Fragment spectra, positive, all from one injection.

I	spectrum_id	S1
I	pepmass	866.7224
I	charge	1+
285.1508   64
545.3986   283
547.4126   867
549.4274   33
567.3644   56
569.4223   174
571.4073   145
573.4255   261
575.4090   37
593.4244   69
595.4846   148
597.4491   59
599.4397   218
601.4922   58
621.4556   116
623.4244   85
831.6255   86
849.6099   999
Tentative composition C55H96NO6+. Some main peaks are unassigned, so the spectrum may be mixed. Retention 1562 s.

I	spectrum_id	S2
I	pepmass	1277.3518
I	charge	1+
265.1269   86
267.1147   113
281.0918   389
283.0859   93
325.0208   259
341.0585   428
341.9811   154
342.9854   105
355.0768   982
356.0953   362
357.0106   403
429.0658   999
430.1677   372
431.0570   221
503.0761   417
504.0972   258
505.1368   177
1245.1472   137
Likely siloxane background ion. This scan alone may not settle the call. Confidence 0.93. Retention 1563 s.

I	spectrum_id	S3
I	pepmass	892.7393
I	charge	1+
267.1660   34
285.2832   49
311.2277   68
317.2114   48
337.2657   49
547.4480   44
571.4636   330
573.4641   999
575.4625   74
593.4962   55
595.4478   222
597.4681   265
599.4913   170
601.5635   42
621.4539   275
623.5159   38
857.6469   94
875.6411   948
Tentative composition C57H98NO6+. Retention 1568 s.

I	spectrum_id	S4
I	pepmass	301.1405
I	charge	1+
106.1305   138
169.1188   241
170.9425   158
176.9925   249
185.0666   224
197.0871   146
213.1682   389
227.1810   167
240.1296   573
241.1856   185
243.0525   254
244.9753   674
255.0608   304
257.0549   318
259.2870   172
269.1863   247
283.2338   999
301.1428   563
Tentative composition C16H22NaO4+. This scan alone may not settle the call. Some main peaks are unassigned, so the spectrum may be mixed. Retention 1568 s.

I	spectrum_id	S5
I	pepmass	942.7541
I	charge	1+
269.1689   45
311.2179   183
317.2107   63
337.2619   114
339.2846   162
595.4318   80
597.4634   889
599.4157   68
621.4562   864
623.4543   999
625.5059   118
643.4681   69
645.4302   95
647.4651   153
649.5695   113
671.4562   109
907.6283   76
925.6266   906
Tentative composition C61H100NO6+. Retention 1569 s.

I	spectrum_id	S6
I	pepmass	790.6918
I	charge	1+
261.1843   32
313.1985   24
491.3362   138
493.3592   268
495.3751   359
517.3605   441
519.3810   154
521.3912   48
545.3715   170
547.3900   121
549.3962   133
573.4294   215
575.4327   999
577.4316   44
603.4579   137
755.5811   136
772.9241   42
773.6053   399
Tentative composition C49H92NO6+. This scan alone may not settle the call. Some main peaks are unassigned, so the spectrum may be mixed. Retention 1571 s.

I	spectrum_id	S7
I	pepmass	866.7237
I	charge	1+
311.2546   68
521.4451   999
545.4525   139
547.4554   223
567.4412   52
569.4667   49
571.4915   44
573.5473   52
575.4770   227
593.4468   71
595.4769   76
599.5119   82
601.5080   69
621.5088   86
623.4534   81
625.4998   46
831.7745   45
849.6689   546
Tentative composition C55H96NO6+. Retention 1571 s.

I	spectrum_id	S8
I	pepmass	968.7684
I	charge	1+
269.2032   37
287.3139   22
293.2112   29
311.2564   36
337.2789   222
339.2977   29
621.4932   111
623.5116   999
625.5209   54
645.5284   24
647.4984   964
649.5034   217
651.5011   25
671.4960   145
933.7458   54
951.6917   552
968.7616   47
The ion is C63H102NO6+. Retention 1574 s.

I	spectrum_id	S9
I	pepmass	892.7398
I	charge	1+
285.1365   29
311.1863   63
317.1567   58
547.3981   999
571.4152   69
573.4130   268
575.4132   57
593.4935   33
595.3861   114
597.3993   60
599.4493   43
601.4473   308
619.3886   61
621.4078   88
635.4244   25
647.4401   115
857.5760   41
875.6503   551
Tentative composition C57H98NO6+. Retention 1576 s.
Annotated peaks: m/z 601.4473 C37H61O6+; m/z 573.4130 C35H57O6+; m/z 547.3981 C33H55O6+; m/z 311.1863 C17H27O5+

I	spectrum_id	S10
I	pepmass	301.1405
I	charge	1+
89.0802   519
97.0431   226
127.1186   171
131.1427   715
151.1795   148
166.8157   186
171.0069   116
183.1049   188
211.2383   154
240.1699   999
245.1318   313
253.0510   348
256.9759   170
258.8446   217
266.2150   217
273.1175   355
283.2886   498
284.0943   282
The ion is C16H22NaO4+. This ion alone may not settle the call. Some main peaks are unassigned, so the spectrum may be mixed. Retention 1577 s.

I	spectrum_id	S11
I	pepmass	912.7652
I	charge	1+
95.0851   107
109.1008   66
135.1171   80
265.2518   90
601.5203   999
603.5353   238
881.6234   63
Tentative composition C57H102NO7+. Retention 1578 s.
Annotated peaks: m/z 603.5353 C39H71O4+; m/z 601.5203 C39H69O4+; m/z 265.2518 C18H33O+; m/z 135.1171 C10H15+; m/z 109.1008 C8H13+; m/z 95.0851 C7H11+

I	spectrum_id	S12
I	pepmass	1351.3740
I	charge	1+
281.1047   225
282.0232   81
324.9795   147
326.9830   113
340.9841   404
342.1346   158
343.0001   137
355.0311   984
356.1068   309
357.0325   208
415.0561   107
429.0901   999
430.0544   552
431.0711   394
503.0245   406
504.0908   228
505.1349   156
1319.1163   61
Likely siloxane background ion. This scan alone may not settle the call. Confidence 0.93. Retention 1579 s.

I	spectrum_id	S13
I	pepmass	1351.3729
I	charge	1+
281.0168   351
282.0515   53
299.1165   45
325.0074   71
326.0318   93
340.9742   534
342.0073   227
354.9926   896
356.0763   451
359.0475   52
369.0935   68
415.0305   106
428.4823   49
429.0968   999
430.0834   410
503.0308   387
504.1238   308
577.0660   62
Likely siloxane background ion. This scan alone may not settle the call. Confidence 0.93. Retention 1581 s.

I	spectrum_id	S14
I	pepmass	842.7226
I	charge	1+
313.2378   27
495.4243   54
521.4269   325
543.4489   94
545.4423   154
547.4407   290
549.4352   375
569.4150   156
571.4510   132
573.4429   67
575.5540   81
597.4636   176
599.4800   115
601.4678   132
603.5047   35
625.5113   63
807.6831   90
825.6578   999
Tentative composition C53H96NO6+. Some main peaks are unassigned, so the spectrum may be mixed. Retention 1584 s.

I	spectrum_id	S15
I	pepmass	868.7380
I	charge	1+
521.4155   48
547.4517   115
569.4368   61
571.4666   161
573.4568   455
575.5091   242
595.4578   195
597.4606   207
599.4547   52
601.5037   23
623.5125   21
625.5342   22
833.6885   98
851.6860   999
The ion is C55H98NO6+. This scan alone may not settle the call. Some main peaks are unassigned, so the spectrum may be mixed. Retention 1585 s.

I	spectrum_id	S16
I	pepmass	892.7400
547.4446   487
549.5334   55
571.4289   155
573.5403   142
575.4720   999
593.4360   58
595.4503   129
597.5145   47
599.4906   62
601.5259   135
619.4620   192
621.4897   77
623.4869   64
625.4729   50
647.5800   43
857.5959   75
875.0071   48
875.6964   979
Tentative composition C57H98NO6+. This scan alone may not settle the call. Retention 1586 s.

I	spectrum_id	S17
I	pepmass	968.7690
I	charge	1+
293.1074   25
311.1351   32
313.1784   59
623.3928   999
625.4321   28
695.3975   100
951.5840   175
Tentative composition C63H102NO6+. Some main peaks are unassigned, so the spectrum may be mixed. Retention 1588 s.

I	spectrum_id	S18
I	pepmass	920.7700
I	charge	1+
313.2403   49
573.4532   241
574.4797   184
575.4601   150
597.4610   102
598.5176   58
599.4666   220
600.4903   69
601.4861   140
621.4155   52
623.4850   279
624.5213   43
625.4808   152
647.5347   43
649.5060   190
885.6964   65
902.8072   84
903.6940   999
Tentative composition C59H102NO6+. Retention 1591 s.

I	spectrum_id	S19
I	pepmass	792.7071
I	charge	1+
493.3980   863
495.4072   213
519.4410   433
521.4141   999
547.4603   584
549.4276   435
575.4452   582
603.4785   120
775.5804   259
Tentative composition C49H94NO6+. Some main peaks are unassigned, so the spectrum may be mixed. Retention 1591 s.

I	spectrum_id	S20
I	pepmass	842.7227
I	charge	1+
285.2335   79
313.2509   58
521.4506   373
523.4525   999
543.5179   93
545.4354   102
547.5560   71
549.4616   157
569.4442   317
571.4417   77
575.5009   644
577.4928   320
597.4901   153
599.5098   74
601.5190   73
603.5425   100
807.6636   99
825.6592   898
Tentative composition C53H96NO6+. Retention 1594 s.

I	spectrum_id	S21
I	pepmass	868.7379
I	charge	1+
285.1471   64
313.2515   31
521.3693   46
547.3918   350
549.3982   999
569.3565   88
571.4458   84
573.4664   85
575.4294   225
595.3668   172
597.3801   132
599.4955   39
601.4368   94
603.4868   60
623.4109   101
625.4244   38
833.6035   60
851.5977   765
Tentative composition C55H98NO6+. Retention 1595 s.

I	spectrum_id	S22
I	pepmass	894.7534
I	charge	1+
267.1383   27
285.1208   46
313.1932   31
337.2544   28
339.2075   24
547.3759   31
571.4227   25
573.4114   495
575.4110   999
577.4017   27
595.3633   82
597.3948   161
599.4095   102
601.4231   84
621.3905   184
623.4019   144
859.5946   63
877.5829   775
Tentative composition C57H100NO6+. Some main peaks are unassigned, so the spectrum may be mixed. Retention 1597 s.

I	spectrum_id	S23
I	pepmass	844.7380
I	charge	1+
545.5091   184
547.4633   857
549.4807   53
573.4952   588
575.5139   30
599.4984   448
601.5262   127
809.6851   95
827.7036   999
The ion is C53H98NO6+. Retention 1598 s.

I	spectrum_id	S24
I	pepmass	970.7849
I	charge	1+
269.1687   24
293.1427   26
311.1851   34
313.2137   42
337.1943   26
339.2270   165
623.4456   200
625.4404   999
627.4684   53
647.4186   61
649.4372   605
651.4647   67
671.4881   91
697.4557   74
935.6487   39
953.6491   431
The ion is C63H104NO6+. This scan alone may not settle the call. Retention 1601 s.

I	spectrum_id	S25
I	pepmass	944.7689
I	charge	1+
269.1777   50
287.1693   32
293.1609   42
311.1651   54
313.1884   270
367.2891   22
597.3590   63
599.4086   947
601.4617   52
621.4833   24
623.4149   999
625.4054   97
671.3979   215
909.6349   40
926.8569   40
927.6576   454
Tentative composition C61H102NO6+. Some main peaks are unassigned, so the spectrum may be mixed. Retention 1602 s.

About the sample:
Sample origin: Homo sapiens
Instrument: LTQ Velos ETD
Run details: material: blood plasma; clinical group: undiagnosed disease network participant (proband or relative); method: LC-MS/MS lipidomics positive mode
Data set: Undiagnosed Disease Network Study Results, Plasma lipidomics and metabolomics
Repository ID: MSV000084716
